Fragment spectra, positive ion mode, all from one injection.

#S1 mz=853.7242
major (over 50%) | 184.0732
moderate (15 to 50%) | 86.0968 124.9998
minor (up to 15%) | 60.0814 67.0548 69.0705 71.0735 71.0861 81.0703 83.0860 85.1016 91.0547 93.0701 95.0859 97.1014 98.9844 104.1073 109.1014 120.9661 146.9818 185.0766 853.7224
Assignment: Low-mass fragments fit 95.0859 C7H11+, 86.0968 C5H12N+, 81.0703 C6H9+, 71.0861 C5H11+, 67.0548 C5H7+, 60.0814 C3H10N+. No confident formula. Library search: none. Elutes at 5.1 min.

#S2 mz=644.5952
major (over 50%) | 264.2680 644.5942 [precursor]
moderate (15 to 50%) | 82.0656 [C5H8N+] 262.2526
minor (up to 15%) | 55.0549 [C4H7+] 56.0502 [C3H6N+] 57.0705 [C4H9+] 67.0548 [C5H7+] 69.0704 [C5H9+] 70.0657 [C4H8N+] 71.0861 79.0547 [C6H7+] 81.0704 [C6H9+] 83.0859 [C6H11+] 85.1016 93.0703 [C7H9+] 95.0858 [C7H11+] 96.0812 [C6H10N+] 97.1014 107.0860 109.1012 134.0271 174.0588 252.2679 280.2635 282.2786 [C18H36NO+] 610.5925 628.6005
Assignment: A weak lead: Cer 40:1;O2, C40H79NO3, [M+Na]+. Elutes at 5.1 min.

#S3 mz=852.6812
major (over 50%) | 184.0732 [C5H15NO4P+]
moderate (15 to 50%) | 86.0969 [C5H12N+] 124.9999 [C2H6O4P+]
minor (up to 15%) | 60.0815 [C3H10N+] 67.0548 [C5H7+] 69.0705 [C5H9+] 71.0736 71.0861 [C5H11+] 79.0549 81.0704 [C6H9+] 83.0860 [C6H11+] 85.1017 93.0704 95.0859 [C7H11+] 97.1014 98.9845 104.1072 109.1014 146.9817 185.0764 783.5718 793.6075
Assignment: A weak lead: PC O-42:4, C50H94NO7P, [M+H]+. Elutes at 5.1 min.

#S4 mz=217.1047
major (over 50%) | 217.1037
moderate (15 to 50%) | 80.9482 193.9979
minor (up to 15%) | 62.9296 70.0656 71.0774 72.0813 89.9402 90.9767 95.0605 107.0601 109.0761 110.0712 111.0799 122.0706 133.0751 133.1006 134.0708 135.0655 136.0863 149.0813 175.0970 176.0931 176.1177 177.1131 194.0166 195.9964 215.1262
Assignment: Low-mass fragments fit 134.0708 C7H8N3+, 133.1006 C10H13+, 110.0712 C5H8N3+, 109.0761 C6H9N2+, 107.0601 C6H7N2+, 95.0605 C5H7N2+, 72.0813 C4H10N+, 70.0656 C4H8N+. No confident formula. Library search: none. Elutes at 5.2 min.

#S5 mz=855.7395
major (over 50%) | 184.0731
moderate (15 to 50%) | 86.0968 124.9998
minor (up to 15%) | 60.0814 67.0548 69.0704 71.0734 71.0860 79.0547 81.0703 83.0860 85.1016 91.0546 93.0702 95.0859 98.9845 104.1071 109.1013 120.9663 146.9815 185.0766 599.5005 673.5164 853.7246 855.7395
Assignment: Low-mass fragments fit 95.0859 C7H11+, 86.0968 C5H12N+, 81.0703 C6H9+, 71.0860 C5H11+, 67.0548 C5H7+. No confident formula. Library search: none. Elutes at 5.1 min.

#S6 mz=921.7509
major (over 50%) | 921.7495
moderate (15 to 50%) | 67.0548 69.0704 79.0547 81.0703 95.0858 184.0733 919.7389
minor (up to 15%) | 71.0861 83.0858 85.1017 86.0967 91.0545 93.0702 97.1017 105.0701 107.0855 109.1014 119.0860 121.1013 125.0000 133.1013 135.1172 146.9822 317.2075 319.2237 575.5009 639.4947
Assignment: Low-mass fragments fit 135.1172 C10H15+, 133.1013 C10H13+, 121.1013 C9H13+, 119.0860 C9H11+, 109.1014 C8H13+, 107.0855 C8H11+, 105.0701 C8H9+, 97.1017 C7H13+, 95.0858 C7H11+, 93.0702 C7H9+, 91.0545 C7H7+, 86.0967 C5H12N+, 85.1017 C6H13+, 83.0858 C6H11+, 81.0703 C6H9+, 79.0547 C6H7+, 71.0861 C5H11+, 69.0704 C5H9+, 67.0548 C5H7+. No confident formula. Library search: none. Elutes at 5.0 min.

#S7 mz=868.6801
major (over 50%) | 184.0731 [C5H15NO4P+]
moderate (15 to 50%) | 86.0968 [C5H12N+] 124.9998 [C2H6O4P+] 868.6832 [precursor]
minor (up to 15%) | 67.0548 [C5H7+] 69.0705 [C5H9+] 71.0735 71.0860 [C5H11+] 79.0547 [C6H7+] 81.0703 [C6H9+] 83.0860 85.1016 91.0546 93.0702 [C7H9+] 95.0858 [C7H11+] 97.1015 98.9848 104.1068 105.0697 109.1012 146.9814 185.0767 207.9980 505.2310 573.4854 575.5031 597.4886 866.6730
Assignment: C50H95NO8P+; most likely C50H94NO8P as [M+H]+. No structure assigned. Class: Glycerophospholipids. A better scan would help confirm this. Elutes at 5.1 min.

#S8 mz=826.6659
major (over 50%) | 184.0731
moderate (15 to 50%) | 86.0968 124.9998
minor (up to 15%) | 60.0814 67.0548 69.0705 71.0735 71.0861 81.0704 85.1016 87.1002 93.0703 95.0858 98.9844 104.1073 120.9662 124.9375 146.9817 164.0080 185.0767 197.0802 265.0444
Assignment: Low-mass fragments fit 86.0968 C5H12N+, 60.0814 C3H10N+. No confident formula. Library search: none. Elutes at 5.0 min.

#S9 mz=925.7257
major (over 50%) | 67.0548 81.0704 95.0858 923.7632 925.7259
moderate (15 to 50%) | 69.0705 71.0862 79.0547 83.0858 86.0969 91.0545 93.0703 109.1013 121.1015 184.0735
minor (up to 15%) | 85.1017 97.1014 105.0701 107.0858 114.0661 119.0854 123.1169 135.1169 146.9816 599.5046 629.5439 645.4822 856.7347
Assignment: Low-mass fragments fit 135.1169 C10H15+, 123.1169 C9H15+, 121.1015 C9H13+, 119.0854 C9H11+, 114.0661 C4H8N3O+, 109.1013 C8H13+, 107.0858 C8H11+, 105.0701 C8H9+, 97.1014 C7H13+, 95.0858 C7H11+, 93.0703 C7H9+, 91.0545 C7H7+, 86.0969 C5H12N+, 85.1017 C6H13+, 83.0858 C6H11+, 81.0704 C6H9+, 79.0547 C6H7+, 71.0862 C5H11+, 69.0705 C5H9+, 67.0548 C5H7+. No confident formula. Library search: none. Elutes at 5.2 min.

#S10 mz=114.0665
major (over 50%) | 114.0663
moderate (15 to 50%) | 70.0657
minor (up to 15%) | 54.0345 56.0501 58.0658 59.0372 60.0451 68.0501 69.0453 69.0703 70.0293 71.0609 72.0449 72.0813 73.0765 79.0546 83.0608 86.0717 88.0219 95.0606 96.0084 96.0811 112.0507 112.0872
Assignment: Ion formula C4H8N3O+; adduct and structure open. Elutes at 5.2 min.

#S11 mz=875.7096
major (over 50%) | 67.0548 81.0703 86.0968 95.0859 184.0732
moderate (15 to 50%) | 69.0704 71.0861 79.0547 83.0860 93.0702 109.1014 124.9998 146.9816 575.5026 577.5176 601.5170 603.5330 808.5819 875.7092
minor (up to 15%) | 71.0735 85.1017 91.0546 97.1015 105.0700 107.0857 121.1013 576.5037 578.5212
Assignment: Low-mass fragments fit 121.1013 C9H13+, 109.1014 C8H13+, 107.0857 C8H11+, 105.0700 C8H9+, 97.1015 C7H13+, 95.0859 C7H11+, 93.0702 C7H9+, 91.0546 C7H7+, 86.0968 C5H12N+, 85.1017 C6H13+, 83.0860 C6H11+, 81.0703 C6H9+, 79.0547 C6H7+, 71.0861 C5H11+, 69.0704 C5H9+, 67.0548 C5H7+. No confident formula. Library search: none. Elutes at 5.1 min.

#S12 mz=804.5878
major (over 50%) | 184.0732 [C5H15NO4P+]
moderate (15 to 50%) | 86.0968 [C5H12N+] 124.9998 [C2H6O4P+]
minor (up to 15%) | 57.0706 [C4H9+] 60.0815 [C3H10N+] 67.0548 [C5H7+] 69.0705 71.0735 71.0861 [C5H11+] 79.0547 [C6H7+] 81.0703 [C6H9+] 83.0860 85.1016 87.1000 91.0546 [C7H7+] 93.0702 [C7H9+] 95.0858 [C7H11+] 98.9845 105.0701 119.0858 120.9661 146.9816 164.0081 185.0768 385.2729 621.4831 745.4781
Assignment: Ion formula probably C47H83NO7P+. Elutes at 5.2 min.

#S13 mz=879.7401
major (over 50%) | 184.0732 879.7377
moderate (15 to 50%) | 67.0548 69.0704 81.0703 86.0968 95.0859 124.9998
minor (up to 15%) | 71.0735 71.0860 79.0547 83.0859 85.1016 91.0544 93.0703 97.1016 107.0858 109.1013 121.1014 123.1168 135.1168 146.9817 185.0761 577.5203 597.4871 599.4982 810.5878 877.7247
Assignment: Low-mass fragments fit 121.1014 C9H13+, 109.1013 C8H13+, 107.0858 C8H11+, 97.1016 C7H13+, 95.0859 C7H11+, 93.0703 C7H9+, 86.0968 C5H12N+, 85.1016 C6H13+, 83.0859 C6H11+, 81.0703 C6H9+, 79.0547 C6H7+, 71.0860 C5H11+, 69.0704 C5H9+, 67.0548 C5H7+. No confident formula. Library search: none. Elutes at 5.3 min.

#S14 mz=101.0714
major (over 50%) | 59.0610 [C2H7N2+ (loss of C2H2O)]
moderate (15 to 50%) | 56.0502 [C3H6N+ (loss of CH3NO)]
minor (up to 15%) | 55.0549 57.0454 58.0294 58.0658 [C3H8N+ (loss of HNCO)] 60.0450 [C2H6NO+ (loss of C2H3N)] 60.0644 72.0449 72.0813 74.0606 [C3H8NO+ (loss of HCN)] 82.0656 83.0859 85.0288 87.0683 99.0556 99.0919 101.0713 [precursor]
Assignment: C4H9N2O+; most likely C4H8N2O as [M+H]+. No structure assigned. Elutes at 5.3 min.

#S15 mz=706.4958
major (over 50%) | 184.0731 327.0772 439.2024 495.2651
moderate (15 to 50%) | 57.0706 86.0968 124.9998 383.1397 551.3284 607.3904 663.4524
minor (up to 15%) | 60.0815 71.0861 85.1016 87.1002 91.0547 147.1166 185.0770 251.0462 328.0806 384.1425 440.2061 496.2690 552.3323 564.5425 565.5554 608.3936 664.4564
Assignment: Low-mass fragments fit 86.0968 C5H12N+, 71.0861 C5H11+, 60.0815 C3H10N+, 57.0706 C4H9+. No confident formula. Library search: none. Elutes at 5.0 min.

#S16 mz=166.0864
major (over 50%) | 120.0808 [C8H10N+ phenylalanine immonium]
moderate (15 to 50%) | 83.0608 124.0869 125.0821
minor (up to 15%) | 56.0502 59.0611 66.0344 81.0452 82.0657 83.0244 84.0448 93.0702 97.0763 103.0544 [C8H7+ (loss of CH5NO2)] 107.0491 107.0605 109.0763 121.0842 122.0713 123.0916 124.0506 125.0711 131.0492 148.0867 149.0708 164.1175 164.1431 166.0855 [precursor]
Assignment: [M+H]+ of C9H11NO2, probably Phenylalanine, NC(Cc1ccccc1)C(=O)O. Class: Carboxylic acids and derivatives. Elutes at 5.2 min.
Structure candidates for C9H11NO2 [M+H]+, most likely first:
- Phenylalanine, NC(Cc1ccccc1)C(=O)O (0.87)
- not listed (0.13)

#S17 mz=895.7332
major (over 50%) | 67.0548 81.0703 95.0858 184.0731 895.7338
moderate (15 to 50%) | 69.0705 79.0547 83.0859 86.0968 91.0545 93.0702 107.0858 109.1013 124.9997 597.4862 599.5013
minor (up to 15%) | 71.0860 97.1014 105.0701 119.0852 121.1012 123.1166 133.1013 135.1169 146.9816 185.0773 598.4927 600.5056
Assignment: Low-mass fragments fit 135.1169 C10H15+, 133.1013 C10H13+, 123.1166 C9H15+, 121.1012 C9H13+, 119.0852 C9H11+, 109.1013 C8H13+, 107.0858 C8H11+, 105.0701 C8H9+, 97.1014 C7H13+, 95.0858 C7H11+, 93.0702 C7H9+, 91.0545 C7H7+, 86.0968 C5H12N+, 83.0859 C6H11+, 81.0703 C6H9+, 79.0547 C6H7+, 71.0860 C5H11+, 69.0705 C5H9+, 67.0548 C5H7+. No confident formula. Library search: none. Elutes at 5.0 min.

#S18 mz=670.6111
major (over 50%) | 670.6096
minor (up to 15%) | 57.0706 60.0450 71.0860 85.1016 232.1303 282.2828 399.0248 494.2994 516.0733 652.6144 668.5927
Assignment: Ion formula C42H81NNaO3+; adduct and structure open. This ion alone may not settle the call. Elutes at 5.1 min.

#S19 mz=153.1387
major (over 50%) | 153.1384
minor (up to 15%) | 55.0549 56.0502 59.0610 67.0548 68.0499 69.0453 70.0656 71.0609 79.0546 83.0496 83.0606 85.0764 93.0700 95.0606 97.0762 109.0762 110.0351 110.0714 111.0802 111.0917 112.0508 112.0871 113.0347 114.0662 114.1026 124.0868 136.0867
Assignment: Ion formula C9H17N2+; adduct and structure open. A better scan would help confirm this. Elutes at 5.2 min.

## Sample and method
Organism or sample type: Mus musculus
Acquired on: Q Exactive Plus
Study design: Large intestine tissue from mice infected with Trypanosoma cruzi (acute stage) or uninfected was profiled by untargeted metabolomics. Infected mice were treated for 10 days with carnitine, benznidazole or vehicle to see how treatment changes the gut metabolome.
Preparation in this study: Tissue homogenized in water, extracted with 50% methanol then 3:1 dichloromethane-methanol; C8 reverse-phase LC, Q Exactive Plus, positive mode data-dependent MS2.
Sample: intestine segment position: A; material: large intestine tissue; treatment: vehicle; health: acute Chagas disease (T. cruzi infected); time: 10 days of treatment
Dataset: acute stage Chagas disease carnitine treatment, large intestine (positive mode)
